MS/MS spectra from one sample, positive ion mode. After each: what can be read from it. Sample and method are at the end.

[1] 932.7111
(86.0970 m/z, 7) <C5H12N+>
(125.0002 m/z, 3)
(184.0735 m/z, 100) <C5H15NO4P+>
Assignment: Tentative composition C55H99NO8P+. It comes off at 12.7 min.

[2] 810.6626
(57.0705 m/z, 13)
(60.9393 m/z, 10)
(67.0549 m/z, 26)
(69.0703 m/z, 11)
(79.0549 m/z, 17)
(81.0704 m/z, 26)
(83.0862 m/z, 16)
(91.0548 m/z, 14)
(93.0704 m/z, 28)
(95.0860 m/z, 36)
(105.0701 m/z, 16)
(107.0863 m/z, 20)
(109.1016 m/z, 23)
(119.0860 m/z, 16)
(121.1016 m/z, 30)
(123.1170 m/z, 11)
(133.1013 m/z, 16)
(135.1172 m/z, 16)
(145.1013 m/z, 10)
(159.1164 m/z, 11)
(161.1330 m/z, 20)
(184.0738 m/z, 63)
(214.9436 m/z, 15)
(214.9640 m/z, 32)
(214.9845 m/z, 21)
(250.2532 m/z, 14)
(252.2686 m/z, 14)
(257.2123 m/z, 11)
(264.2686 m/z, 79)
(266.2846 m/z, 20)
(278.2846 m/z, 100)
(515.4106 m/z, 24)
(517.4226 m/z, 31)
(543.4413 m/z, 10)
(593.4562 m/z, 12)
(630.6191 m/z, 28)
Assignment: By mass alone: 161.1330 C12H17+, 145.1013 C11H13+, 135.1172 C10H15+, 133.1013 C10H13+, 123.1170 C9H15+, 121.1016 C9H13+, 119.0860 C9H11+, 109.1016 C8H13+, 107.0863 C8H11+, 105.0701 C8H9+, 95.0860 C7H11+, 93.0704 C7H9+, 91.0548 C7H7+, 83.0862 C6H11+, 81.0704 C6H9+, 79.0549 C6H7+, 69.0703 C5H9+, 67.0549 C5H7+, 57.0705 C4H9+. It comes off at 12.6 min.

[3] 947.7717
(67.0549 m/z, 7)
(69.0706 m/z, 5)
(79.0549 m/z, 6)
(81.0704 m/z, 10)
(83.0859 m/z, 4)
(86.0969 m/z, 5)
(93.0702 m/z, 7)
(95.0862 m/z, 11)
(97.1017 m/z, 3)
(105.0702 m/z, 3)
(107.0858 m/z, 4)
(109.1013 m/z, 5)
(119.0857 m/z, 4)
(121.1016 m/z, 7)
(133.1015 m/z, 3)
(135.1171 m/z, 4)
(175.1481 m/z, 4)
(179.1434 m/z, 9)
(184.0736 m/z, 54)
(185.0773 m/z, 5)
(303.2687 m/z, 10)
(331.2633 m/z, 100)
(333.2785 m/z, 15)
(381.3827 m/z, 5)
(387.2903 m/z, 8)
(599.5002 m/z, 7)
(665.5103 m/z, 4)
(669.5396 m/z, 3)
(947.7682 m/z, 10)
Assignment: By mass alone: 121.1016 C9H13+, 109.1013 C8H13+, 95.0862 C7H11+, 93.0702 C7H9+, 81.0704 C6H9+, 79.0549 C6H7+, 69.0706 C5H9+, 67.0549 C5H7+. It comes off at 12.7 min.

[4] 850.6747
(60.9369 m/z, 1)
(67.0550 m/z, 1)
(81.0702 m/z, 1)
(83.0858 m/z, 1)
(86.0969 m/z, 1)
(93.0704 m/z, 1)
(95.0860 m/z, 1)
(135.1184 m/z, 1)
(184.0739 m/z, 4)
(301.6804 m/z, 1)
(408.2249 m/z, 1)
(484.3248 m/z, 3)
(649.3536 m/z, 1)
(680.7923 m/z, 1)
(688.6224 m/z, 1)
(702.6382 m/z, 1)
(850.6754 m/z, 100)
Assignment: Neutral losses: C6H10O5 to 688.6224. By mass alone: 95.0860 C7H11+, 93.0704 C7H9+, 86.0969 C5H12N+, 83.0858 C6H11+, 81.0702 C6H9+, 67.0550 C5H7+. It comes off at 12.7 min.

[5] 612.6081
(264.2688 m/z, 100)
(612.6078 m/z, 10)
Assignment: Candidate ion formulas, none certain: C42H78NO+ (63% of fragment height). It comes off at 12.7 min.

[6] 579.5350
(55.0550 m/z, 11) <C4H7+>
(57.0706 m/z, 91) <C4H9+>
(60.8930 m/z, 4)
(60.9411 m/z, 5)
(67.0549 m/z, 22) <C5H7+>
(69.0706 m/z, 21) <C5H9+>
(71.0862 m/z, 85) <C5H11+>
(81.0705 m/z, 40) <C6H9+>
(83.0861 m/z, 33) <C6H11+>
(85.1018 m/z, 54) <C6H13+>
(93.0708 m/z, 3)
(95.0861 m/z, 61) <C7H11+>
(97.1017 m/z, 34) <C7H13+>
(99.1173 m/z, 5) <C7H15+>
(109.1017 m/z, 38) <C8H13+>
(111.1173 m/z, 10) <C8H15+>
(113.0681 m/z, 3)
(113.1331 m/z, 4) <C8H17+>
(123.1174 m/z, 18) <C9H15+>
(125.1326 m/z, 4) <C9H17+>
(137.1324 m/z, 12) <C10H17+>
(215.0068 m/z, 3)
(215.0316 m/z, 3)
(215.0598 m/z, 7)
(215.0932 m/z, 27)
(215.1258 m/z, 5)
(239.2374 m/z, 11) <C16H31O+>
(267.2691 m/z, 9) <C18H35O+>
(579.5344 m/z, 100) <C37H71O4+ (precursor)>
Assignment: Likely formula C37H72O5 ([M+H-H2O]+, ion C37H71O4+). Class: Glycerolipids. It comes off at 12.6 min.

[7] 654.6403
(56.0503 m/z, 4) <C3H6N+>
(57.0706 m/z, 8) <C4H9+>
(60.0451 m/z, 77) <C2H6NO+>
(60.9347 m/z, 4)
(60.9375 m/z, 3)
(67.0547 m/z, 6) <C5H7+>
(69.0705 m/z, 5) <C5H9+>
(71.0860 m/z, 10) <C5H11+>
(81.0704 m/z, 10) <C6H9+>
(83.0859 m/z, 8) <C6H11+>
(85.1017 m/z, 6) <C6H13+>
(95.0857 m/z, 12) <C7H11+>
(97.1016 m/z, 7) <C7H13+>
(109.1014 m/z, 6) <C8H13+>
(123.1168 m/z, 4) <C9H15+>
(266.2846 m/z, 5) <C18H36N+>
(278.2841 m/z, 27)
(279.2682 m/z, 10)
(280.2999 m/z, 9)
(284.2942 m/z, 6)
(296.2951 m/z, 44) <C19H38NO+>
(298.3114 m/z, 13) <C19H40NO+>
(314.3050 m/z, 34)
(332.3178 m/z, 13) <C19H42NO3+>
(340.3573 m/z, 12)
(356.3505 m/z, 5)
(618.6201 m/z, 14) <C41H80NO2+>
(636.6297 m/z, 100) <C41H82NO3+>
(654.6395 m/z, 24) <C41H84NO4+ (precursor)>
Assignment: Likely formula C41H83NO4 ([M+H]+, ion C41H84NO4+). Class: Sphingolipids. It comes off at 12.6 min.

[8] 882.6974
(86.0971 m/z, 7) <C5H12N+>
(162.9561 m/z, 3)
(184.0736 m/z, 88) <C5H15NO4P+>
(516.3541 m/z, 3)
(882.7014 m/z, 100) <C51H97NO8P+ (precursor)>
Assignment: Tentative composition C51H97NO8P+. Class: Glycerophospholipids. It comes off at 12.6 min.

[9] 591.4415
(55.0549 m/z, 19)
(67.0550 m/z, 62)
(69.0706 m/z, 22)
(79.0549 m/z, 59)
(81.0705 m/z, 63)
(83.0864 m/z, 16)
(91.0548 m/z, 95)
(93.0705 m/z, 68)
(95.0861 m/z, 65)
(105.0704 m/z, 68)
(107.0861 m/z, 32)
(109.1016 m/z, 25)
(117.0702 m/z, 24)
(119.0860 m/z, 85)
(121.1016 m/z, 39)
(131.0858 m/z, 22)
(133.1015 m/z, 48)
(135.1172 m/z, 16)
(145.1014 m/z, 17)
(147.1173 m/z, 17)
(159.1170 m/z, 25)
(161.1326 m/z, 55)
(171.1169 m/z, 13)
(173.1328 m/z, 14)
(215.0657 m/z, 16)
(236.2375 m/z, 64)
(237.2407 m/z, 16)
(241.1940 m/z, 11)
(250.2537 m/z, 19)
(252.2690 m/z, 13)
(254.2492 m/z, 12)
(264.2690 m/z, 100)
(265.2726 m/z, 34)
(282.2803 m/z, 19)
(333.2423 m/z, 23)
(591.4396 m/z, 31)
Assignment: By mass alone: 173.1328 C13H17+, 161.1326 C12H17+, 159.1170 C12H15+, 147.1173 C11H15+, 145.1014 C11H13+, 135.1172 C10H15+, 133.1015 C10H13+, 131.0858 C10H11+, 121.1016 C9H13+, 119.0860 C9H11+, 117.0702 C9H9+, 109.1016 C8H13+, 107.0861 C8H11+, 105.0704 C8H9+, 95.0861 C7H11+, 93.0705 C7H9+, 91.0548 C7H7+, 83.0864 C6H11+, 81.0705 C6H9+, 79.0549 C6H7+, 69.0706 C5H9+, 67.0550 C5H7+, 55.0549 C4H7+. Commonly read as 91.0548 (benzyl or tropylium), though other structures fit. It comes off at 12.5 min.

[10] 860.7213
(60.0452 m/z, 37) <C2H6NO+>
(67.0549 m/z, 57) <C5H7+>
(69.0706 m/z, 22) <C5H9+>
(79.0547 m/z, 48) <C6H7+>
(81.0705 m/z, 66) <C6H9+>
(83.0861 m/z, 21) <C6H11+>
(91.0547 m/z, 55) <C7H7+>
(93.0704 m/z, 81) <C7H9+>
(95.0860 m/z, 77) <C7H11+>
(105.0703 m/z, 36) <C8H9+>
(107.0862 m/z, 45) <C8H11+>
(109.1016 m/z, 36) <C8H13+>
(117.0700 m/z, 14) <C9H9+>
(119.0860 m/z, 39) <C9H11+>
(121.1015 m/z, 63) <C9H13+>
(131.0864 m/z, 22) <C10H11+>
(133.1013 m/z, 41) <C10H13+>
(135.1166 m/z, 34) <C10H15+>
(145.1010 m/z, 22) <C11H13+>
(147.1169 m/z, 30) <C11H15+>
(159.1174 m/z, 26) <C12H15+>
(161.1324 m/z, 34) <C12H17+>
(163.1479 m/z, 19) <C12H19+>
(173.1322 m/z, 18)
(184.0731 m/z, 19) <C9H12O4+•>
(213.1643 m/z, 18) <C16H21+>
(278.2849 m/z, 22) <C19H36N+>
(296.2954 m/z, 50) <C19H38NO+>
(314.3055 m/z, 21)
(335.2569 m/z, 16)
(565.4225 m/z, 30)
(567.4374 m/z, 25)
(595.4722 m/z, 61)
(662.6443 m/z, 19)
(680.6555 m/z, 100)
(702.4068 m/z, 15)
Assignment: The ion is C49H98NO10+. A better scan would help confirm this. The spectrum may be mixed. It comes off at 12.6 min.

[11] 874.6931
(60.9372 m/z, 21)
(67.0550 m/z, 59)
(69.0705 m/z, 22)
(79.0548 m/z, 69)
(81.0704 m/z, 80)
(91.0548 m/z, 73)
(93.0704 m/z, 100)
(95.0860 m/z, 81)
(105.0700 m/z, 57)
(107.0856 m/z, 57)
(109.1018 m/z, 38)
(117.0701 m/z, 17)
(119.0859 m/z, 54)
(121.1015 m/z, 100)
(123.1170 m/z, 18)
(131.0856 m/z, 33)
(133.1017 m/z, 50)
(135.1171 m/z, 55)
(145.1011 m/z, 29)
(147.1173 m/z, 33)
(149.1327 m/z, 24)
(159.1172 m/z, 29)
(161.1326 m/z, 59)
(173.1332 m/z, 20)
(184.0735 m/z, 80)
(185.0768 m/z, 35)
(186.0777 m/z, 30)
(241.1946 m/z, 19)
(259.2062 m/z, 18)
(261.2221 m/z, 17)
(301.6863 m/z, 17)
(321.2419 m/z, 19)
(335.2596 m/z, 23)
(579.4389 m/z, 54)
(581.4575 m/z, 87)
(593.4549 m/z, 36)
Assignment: By mass alone: 173.1332 C13H17+, 161.1326 C12H17+, 159.1172 C12H15+, 149.1327 C11H17+, 147.1173 C11H15+, 135.1171 C10H15+, 133.1017 C10H13+, 131.0856 C10H11+, 123.1170 C9H15+, 121.1015 C9H13+, 119.0859 C9H11+, 117.0701 C9H9+, 109.1018 C8H13+, 107.0856 C8H11+, 105.0700 C8H9+, 95.0860 C7H11+, 93.0704 C7H9+, 91.0548 C7H7+, 81.0704 C6H9+, 79.0548 C6H7+, 69.0705 C5H9+, 67.0550 C5H7+. Commonly read as 91.0548 (benzyl or tropylium), though other structures fit. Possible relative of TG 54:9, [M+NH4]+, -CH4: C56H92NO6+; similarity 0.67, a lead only. It comes off at 12.6 min.

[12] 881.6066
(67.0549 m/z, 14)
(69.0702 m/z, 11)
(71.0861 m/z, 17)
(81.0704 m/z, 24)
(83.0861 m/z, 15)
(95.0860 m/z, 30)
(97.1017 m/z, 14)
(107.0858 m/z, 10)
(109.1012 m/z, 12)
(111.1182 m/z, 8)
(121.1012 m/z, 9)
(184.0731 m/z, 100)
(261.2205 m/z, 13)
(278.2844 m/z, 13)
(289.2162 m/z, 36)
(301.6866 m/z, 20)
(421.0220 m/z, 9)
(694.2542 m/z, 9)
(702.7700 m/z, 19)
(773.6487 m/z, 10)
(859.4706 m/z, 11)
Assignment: By mass alone: 121.1012 C9H13+, 109.1012 C8H13+, 107.0858 C8H11+, 97.1017 C7H13+, 95.0860 C7H11+, 83.0861 C6H11+, 81.0704 C6H9+, 71.0861 C5H11+, 69.0702 C5H9+, 67.0549 C5H7+. It comes off at 12.5 min.

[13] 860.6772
(60.9377 m/z, 25)
(67.0549 m/z, 49) <C5H7+>
(69.0703 m/z, 15) <C5H9+>
(79.0548 m/z, 71) <C6H7+>
(81.0706 m/z, 79) <C6H9+>
(91.0548 m/z, 30) <C7H7+>
(93.0704 m/z, 100) <C7H9+>
(95.0498 m/z, 11) <C6H7O+>
(95.0862 m/z, 64) <C7H11+>
(105.0704 m/z, 28) <C8H9+>
(107.0858 m/z, 65) <C8H11+>
(109.1017 m/z, 31) <C8H13+>
(117.0698 m/z, 16) <C9H9+>
(119.0856 m/z, 37) <C9H11+>
(121.1017 m/z, 80) <C9H13+>
(131.0858 m/z, 16) <C10H11+>
(133.1017 m/z, 19) <C10H13+>
(135.1174 m/z, 51) <C10H15+>
(145.1010 m/z, 31) <C11H13+>
(147.1170 m/z, 31) <C11H15+>
(149.1323 m/z, 21) <C11H17+>
(159.1174 m/z, 16) <C12H15+>
(161.1329 m/z, 25) <C12H17+>
(171.1156 m/z, 13)
(173.1324 m/z, 11) <C13H17+>
(213.1643 m/z, 15) <C16H21+>
(230.9403 m/z, 12)
(246.3076 m/z, 10)
(261.2210 m/z, 17)
(280.9946 m/z, 11)
(335.2570 m/z, 15)
(488.2323 m/z, 11)
(523.0255 m/z, 11)
(565.4227 m/z, 61)
(595.4744 m/z, 85) <C39H63O4+>
(701.6124 m/z, 14) <C45H81O5+>
Assignment: Tentative composition C55H90NO6+. It comes off at 12.6 min.

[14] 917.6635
(67.0548 m/z, 7) <C5H7+>
(69.0702 m/z, 2) <C5H9+>
(79.0547 m/z, 6) <C6H7+>
(81.0704 m/z, 10) <C6H9+>
(83.0859 m/z, 4) <C6H11+>
(91.0549 m/z, 8) <C7H7+>
(93.0704 m/z, 9) <C7H9+>
(95.0859 m/z, 9) <C7H11+>
(105.0702 m/z, 5) <C8H9+>
(107.0860 m/z, 4) <C8H11+>
(109.1012 m/z, 6) <C8H13+>
(117.0700 m/z, 4) <C9H9+>
(119.0857 m/z, 6) <C9H11+>
(121.1014 m/z, 5) <C9H13+>
(131.0856 m/z, 3) <C10H11+>
(133.1015 m/z, 3) <C10H13+>
(135.1169 m/z, 5) <C10H15+>
(147.1172 m/z, 2) <C11H15+>
(159.1162 m/z, 2)
(161.1326 m/z, 3) <C12H17+>
(184.0741 m/z, 5) <C9H12O4+•>
(201.1635 m/z, 2)
(277.2187 m/z, 2)
(319.2245 m/z, 10)
(325.2093 m/z, 2)
(335.2592 m/z, 2) <C21H35O3+>
(593.4578 m/z, 6)
(615.4355 m/z, 17)
(617.4551 m/z, 2) <C39H62NaO4+>
(619.4665 m/z, 3)
(635.4656 m/z, 2) <C39H64NaO5+>
(637.4823 m/z, 8) <C39H66NaO5+>
(639.4345 m/z, 12)
(641.4557 m/z, 14) <C41H62NaO4+>
(661.4818 m/z, 2) <C41H66NaO5+>
(917.6736 m/z, 100) <C59H90NaO6+ (precursor)>
Assignment: The ion is C59H90NaO6+. Class: Glycerolipids. Another ion of the same compound would help confirm this. It comes off at 12.7 min.

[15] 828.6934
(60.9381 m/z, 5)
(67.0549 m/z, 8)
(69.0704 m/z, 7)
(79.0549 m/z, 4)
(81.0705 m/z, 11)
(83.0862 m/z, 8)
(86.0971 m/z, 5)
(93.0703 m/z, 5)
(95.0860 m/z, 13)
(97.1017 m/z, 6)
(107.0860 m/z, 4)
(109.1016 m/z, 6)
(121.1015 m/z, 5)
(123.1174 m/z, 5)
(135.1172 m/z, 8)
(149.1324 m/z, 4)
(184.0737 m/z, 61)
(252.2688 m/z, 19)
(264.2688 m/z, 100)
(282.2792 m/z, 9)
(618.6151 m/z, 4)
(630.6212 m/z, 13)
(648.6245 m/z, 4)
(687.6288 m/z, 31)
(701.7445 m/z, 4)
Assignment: By mass alone: 135.1172 C10H15+, 123.1174 C9H15+, 121.1015 C9H13+, 109.1016 C8H13+, 97.1017 C7H13+, 95.0860 C7H11+, 83.0862 C6H11+, 81.0705 C6H9+, 69.0704 C5H9+, 67.0549 C5H7+. It comes off at 12.7 min.

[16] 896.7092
(86.0970 m/z, 6) <C5H12N+>
(184.0735 m/z, 100) <C5H15NO4P+>
Assignment: Likely the lipid PC 44:3 (C52H98NO8P, [M+H]+). It comes off at 12.6 min.

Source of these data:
Species: Danio rerio
Instrument: Thermo Q Exactive HF-X Orbitrap
Preparation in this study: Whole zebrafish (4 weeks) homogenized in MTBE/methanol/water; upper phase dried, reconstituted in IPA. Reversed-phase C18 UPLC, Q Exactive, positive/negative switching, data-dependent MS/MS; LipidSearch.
Run details: genotype: tango2 mutant; method: reversed phase C18, positive/negative switching, lipidomics; time: 4 weeks; material: muscle; chromatography: Reversed phase; ACQUITY UPLC BEH C18 (100 x 2.1mm,1.7um)
Dataset: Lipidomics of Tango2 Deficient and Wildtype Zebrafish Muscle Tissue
